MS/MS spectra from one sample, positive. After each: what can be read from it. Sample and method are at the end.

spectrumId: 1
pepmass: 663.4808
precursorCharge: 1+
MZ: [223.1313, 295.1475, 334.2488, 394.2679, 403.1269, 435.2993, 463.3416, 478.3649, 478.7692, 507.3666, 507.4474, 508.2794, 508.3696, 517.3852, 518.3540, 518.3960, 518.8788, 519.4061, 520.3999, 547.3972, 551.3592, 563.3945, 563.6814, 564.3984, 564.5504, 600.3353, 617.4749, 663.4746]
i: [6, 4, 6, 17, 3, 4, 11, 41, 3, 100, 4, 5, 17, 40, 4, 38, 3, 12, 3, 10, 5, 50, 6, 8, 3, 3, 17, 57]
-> Best ion formula, uncertain: C37H68NaO8+. Elutes at 7.6 min.
Structure candidates for C37H68O8 [M+Na]+, most likely first: 6,16,22,32-tetrahydroxyheptatriacontane-8,14,24,30-tetrone, CCCCCC(O)CC(=O)CCCCCC(=O)CC(O)CCCCCC(O)CC(=O)CCCCCC(=O)CC(O)CCCCC: 0.12; not listed: 0.88
Fragment ions: 517.3852 = C30H54NaO5+; 519.4061 = C32H55O5+; 547.3972 = C31H56NaO6+; 563.3945 = C31H56NaO7+; 617.4749 = C36H66NaO6+; 663.4746 = precursor

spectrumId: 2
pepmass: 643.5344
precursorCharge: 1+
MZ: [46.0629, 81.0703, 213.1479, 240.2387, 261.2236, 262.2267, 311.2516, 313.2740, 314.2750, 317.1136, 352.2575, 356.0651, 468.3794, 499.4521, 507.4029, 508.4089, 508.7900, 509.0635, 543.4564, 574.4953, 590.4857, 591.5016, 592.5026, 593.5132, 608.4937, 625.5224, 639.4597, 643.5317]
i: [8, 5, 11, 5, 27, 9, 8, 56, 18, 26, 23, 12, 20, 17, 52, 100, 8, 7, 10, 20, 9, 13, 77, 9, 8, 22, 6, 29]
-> Mass differences fit H2O to 625.5224. Small ions: 81.0703 C6H9+. Elutes at 7.0 min.

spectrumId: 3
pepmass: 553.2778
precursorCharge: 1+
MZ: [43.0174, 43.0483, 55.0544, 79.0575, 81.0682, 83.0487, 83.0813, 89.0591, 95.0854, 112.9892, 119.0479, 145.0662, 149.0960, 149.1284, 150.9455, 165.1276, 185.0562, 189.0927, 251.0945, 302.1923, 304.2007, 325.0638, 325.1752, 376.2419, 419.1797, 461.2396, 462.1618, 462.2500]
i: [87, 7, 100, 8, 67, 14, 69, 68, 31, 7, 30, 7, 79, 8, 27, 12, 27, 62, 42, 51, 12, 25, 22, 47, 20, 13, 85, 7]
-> Small ions: 165.1276 C11H17O+, 95.0854 C7H11+, 89.0591 C4H9O2+, 55.0544 C4H7+, 43.0174 C2H3O+. Possible markers: 89.0591 (polyethylene glycol unit). Elutes at 2.4 min.

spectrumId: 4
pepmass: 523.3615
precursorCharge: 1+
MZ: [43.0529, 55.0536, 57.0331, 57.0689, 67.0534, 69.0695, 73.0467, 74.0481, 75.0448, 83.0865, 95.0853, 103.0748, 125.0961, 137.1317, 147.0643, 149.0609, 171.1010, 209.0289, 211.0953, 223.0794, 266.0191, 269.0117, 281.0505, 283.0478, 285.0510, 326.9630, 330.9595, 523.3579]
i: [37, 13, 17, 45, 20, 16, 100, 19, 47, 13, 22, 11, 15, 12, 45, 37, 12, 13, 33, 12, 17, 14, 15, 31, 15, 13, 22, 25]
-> Small ions: 137.1317 C10H17+, 95.0853 C7H11+, 83.0865 C6H11+, 75.0448 C3H7O2+, 69.0695 C5H9+, 57.0689 C4H9+, 57.0331 C3H5O+, 55.0536 C4H7+, 43.0529 C3H7+. Elutes at 5.3 min.

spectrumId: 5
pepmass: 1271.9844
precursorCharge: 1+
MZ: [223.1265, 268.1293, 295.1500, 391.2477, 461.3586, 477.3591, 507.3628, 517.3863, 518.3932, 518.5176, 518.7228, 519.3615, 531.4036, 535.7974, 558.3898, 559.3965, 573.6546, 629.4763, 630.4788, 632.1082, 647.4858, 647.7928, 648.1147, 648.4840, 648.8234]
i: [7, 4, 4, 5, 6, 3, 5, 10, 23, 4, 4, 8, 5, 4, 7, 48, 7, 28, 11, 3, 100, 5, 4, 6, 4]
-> Best ion formula, uncertain: C74H136NaO14+. Another ion of the same compound would help confirm this. Some main peaks are unassigned, so the spectrum may be mixed. Elutes at 7.0 min.

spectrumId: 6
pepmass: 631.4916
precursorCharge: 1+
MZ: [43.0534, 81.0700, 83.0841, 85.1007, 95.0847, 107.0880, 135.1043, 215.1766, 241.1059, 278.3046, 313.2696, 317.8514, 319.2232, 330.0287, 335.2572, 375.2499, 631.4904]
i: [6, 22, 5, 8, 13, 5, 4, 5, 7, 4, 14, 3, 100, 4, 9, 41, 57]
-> C37H68NaO6+; most likely C37H68O6 as [M+Na]+. No structure assigned. Likely class: Glycerolipids. Elutes at 7.7 min.
Fragment ions: 43.0534 = C3H7+; 81.0700 = C6H9+; 83.0841 = C6H11+; 85.1007 = C6H13+; 95.0847 = C7H11+; 241.1059 = C12H17O5+; 319.2232 = C18H32NaO3+; 375.2499 = C21H36NaO4+; 631.4904 = precursor

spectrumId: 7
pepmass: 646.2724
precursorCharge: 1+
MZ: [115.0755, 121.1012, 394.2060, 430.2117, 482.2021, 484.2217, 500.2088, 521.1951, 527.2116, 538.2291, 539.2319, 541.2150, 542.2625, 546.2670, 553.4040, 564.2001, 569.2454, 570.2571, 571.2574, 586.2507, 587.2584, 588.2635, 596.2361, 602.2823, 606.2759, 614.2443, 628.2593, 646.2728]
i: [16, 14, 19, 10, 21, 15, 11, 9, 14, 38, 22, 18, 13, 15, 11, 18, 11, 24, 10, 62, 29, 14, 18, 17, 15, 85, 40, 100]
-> Candidate ion formulas, none certain: C29H44NO15+, score 0.66. Assuming C29H44NO15+: peaks explained: 628.2593 C29H42NO14+, 614.2443 C28H40NO14+, 602.2823 C28H44NO13+, 596.2361 C28H38NO13+, 586.2507 C27H40NO13+, 570.2571 C27H40NO12+, 539.2319 C23H39O14+, 538.2291 C26H36NO11+, 527.2116 C25H35O12+, 482.2021 C23H32NO10+, 394.2060 C17H32NO9+, 121.1012 C9H13+, 115.0755 C6H11O2+. Mass differences fit H2O to 628.2593, CH4O to 614.2443, CO2 to 602.2823, C2H4O2 to 586.2507. Elutes at 5.6 min.

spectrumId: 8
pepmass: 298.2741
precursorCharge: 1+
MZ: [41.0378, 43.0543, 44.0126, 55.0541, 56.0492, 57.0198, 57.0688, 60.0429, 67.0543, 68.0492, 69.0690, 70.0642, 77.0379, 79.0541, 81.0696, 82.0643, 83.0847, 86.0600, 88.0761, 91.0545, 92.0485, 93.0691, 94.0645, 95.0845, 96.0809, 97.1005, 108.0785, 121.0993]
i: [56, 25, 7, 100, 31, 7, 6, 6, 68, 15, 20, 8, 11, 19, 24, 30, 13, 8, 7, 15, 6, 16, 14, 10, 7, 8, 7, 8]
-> C18H36NO2+; most likely C18H35NO2 as [M+H]+. No structure assigned. Elutes at 1.7 min.
Structure candidates for C18H35NO2 [M+H]+, most likely first: 2-amino-1-hydroxyoctadec-11-en-3-one, CCCCCCC=CCCCCCCCC(=O)C(N)CO: 0.18; not listed: 0.82
Fragment ions: 41.0378 = C3H5+; 43.0543 = C3H7+; 44.0126 = CH2NO+; 55.0541 = C4H7+; 56.0492 = C3H6N+; 57.0688 = C4H9+; 67.0543 = C5H7+; 68.0492 = C4H6N+; 69.0690 = C5H9+; 70.0642 = C4H8N+; 77.0379 = C6H5+; 79.0541 = C6H7+; 81.0696 = C6H9+; 82.0643 = C5H8N+; 83.0847 = C6H11+; 86.0600 = C4H8NO+; 88.0761 = C4H10NO+; 91.0545 = C7H7+; 92.0485 = C6H6N+; 93.0691 = C7H9+; 94.0645 = C6H8N+; 95.0845 = C7H11+; 96.0809 = C6H10N+; 97.1005 = C7H13+

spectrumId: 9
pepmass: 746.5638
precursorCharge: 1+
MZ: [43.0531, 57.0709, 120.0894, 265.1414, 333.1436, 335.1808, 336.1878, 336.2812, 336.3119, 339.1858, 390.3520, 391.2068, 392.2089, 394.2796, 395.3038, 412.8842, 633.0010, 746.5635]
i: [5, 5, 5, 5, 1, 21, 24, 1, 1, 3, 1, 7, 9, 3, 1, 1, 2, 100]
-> Small ions: 57.0709 C4H9+, 43.0531 C3H7+. Elutes at 8.1 min.

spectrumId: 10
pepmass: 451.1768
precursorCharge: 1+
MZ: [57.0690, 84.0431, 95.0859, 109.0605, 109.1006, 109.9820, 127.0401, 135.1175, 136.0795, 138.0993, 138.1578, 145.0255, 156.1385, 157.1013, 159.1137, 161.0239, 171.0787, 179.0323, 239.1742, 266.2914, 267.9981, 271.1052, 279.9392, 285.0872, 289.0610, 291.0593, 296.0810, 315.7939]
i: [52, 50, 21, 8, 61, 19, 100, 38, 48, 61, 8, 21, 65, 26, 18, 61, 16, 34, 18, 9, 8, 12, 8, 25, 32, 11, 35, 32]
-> Small ions: 157.1013 C12H13+, 156.1385 C9H18NO+, 135.1175 C10H15+, 109.1006 C8H13+, 95.0859 C7H11+, 57.0690 C4H9+. Elutes at 1.5 min.

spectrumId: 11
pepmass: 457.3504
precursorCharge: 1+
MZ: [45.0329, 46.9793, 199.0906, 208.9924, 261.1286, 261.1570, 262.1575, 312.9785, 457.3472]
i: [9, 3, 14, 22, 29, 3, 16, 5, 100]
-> Best ion formula, uncertain: C24H50NaO6+. This scan alone may not settle the call. Elutes at 7.9 min.

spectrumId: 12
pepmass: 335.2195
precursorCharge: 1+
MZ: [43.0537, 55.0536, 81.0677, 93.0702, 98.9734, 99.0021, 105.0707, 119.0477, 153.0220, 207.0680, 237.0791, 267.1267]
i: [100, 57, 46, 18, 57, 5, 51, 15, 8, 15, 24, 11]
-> Small ions: 105.0707 C8H9+, 93.0702 C7H9+, 55.0536 C4H7+, 43.0537 C3H7+. Elutes at 2.1 min.

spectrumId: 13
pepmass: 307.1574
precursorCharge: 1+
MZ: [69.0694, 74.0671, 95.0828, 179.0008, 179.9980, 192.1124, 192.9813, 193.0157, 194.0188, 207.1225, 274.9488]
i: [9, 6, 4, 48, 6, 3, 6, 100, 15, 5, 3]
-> Candidate ion formulas, none certain: C14H27O5S+, score 0.10. Small ions: 69.0694 C5H9+. Elutes at 4.8 min.

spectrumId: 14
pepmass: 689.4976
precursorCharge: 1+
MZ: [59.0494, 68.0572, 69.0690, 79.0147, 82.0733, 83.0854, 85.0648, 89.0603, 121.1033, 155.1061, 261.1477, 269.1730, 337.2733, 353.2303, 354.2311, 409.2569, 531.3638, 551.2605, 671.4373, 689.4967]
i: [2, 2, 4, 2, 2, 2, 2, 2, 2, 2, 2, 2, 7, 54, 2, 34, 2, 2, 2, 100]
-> Best ion formula, uncertain: C39H70NaO8+. Elutes at 5.3 min.
Fragment ions: 69.0690 = C5H9+; 337.2733 = C21H37O3+; 531.3638 = C30H52NaO6+; 689.4967 = precursor

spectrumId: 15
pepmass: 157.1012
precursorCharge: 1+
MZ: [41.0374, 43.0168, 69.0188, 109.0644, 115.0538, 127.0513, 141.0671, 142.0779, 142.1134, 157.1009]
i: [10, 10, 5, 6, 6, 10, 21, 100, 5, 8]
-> Composition C12H13+; not identified further. This scan alone may not settle the call. Elutes at 1.5 min.
Fragment ions: 41.0374 = C3H5+; 115.0538 = C9H7+; 142.0779 = C11H10+•; 157.1009 = precursor

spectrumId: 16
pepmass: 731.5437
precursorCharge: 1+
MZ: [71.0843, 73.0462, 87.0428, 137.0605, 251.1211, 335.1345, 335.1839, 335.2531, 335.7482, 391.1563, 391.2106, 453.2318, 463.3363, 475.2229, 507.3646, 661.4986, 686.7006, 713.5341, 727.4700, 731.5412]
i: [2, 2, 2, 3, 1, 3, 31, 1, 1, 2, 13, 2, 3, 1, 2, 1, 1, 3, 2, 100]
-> Candidate ion formulas, none certain: C39H75N2O10+, score 0.09. Small ions: 137.0605 C8H9O2+, 87.0428 C4H7O2+, 71.0843 C5H11+. Elutes at 7.7 min.

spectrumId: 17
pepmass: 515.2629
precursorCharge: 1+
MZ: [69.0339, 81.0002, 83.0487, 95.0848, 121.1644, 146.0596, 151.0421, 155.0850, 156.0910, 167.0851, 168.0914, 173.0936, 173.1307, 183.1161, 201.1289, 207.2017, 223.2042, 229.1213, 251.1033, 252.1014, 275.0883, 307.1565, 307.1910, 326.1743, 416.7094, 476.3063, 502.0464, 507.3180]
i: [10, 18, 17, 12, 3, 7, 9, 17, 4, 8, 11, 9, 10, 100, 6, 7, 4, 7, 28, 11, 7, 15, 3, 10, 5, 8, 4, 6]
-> Small ions: 155.0850 C12H11+, 95.0848 C7H11+, 69.0339 C4H5O+. Elutes at 3.8 min.

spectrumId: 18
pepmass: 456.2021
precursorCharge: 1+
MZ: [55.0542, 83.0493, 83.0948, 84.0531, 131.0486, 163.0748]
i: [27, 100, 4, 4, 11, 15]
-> C25H30NO7+; most likely C25H26O7 as [M+NH4]+. No structure assigned. Another ion of the same compound would help confirm this. Elutes at 3.2 min.
Fragment ions: 55.0542 = C4H7+; 83.0493 = C5H7O+; 131.0486 = C9H7O+; 163.0748 = C10H11O2+

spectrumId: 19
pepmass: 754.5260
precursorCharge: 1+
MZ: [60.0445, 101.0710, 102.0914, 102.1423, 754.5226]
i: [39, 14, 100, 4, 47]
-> Small ions: 101.0710 C4H9N2O+, 60.0445 C2H6NO+. Elutes at 6.7 min.

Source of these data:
Organism or sample type: Thapsia garganica
Preparation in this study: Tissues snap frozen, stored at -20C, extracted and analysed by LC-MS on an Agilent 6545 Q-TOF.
Title: Thapsia Chemical Defense
